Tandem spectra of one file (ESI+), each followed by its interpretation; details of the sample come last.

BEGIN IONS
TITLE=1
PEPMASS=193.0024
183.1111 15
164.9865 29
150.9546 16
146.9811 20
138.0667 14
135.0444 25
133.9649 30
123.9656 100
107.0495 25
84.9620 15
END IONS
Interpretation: Likely inorganic or metal-containing ion. (p = 0.65). RT 894 s.

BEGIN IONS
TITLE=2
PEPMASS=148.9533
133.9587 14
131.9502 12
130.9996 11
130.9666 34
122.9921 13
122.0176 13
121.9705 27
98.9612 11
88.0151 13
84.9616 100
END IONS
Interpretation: Likely inorganic or metal-containing ion. (p = 0.65). RT 894 s.

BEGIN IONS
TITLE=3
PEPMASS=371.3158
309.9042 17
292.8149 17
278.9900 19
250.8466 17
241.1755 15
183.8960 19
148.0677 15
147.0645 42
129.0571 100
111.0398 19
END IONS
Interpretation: Ion formula probably C22H43O4+. Much of the strong signal is not assigned to this ion. RT 896 s.

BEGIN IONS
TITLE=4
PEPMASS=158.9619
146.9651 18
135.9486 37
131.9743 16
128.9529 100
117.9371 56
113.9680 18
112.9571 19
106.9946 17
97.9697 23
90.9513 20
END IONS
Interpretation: Likely inorganic or metal-containing ion. (p = 0.65). RT 900 s.

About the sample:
Organism: Mus musculus
Acquired on: maXis 4G
Preparation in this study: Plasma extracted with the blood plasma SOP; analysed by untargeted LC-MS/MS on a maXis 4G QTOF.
Group: germ-free mouse
Dataset: Nobel twin study blood plasma
Keywords: blood, serum, twins, NAFLD, Cirrhosis
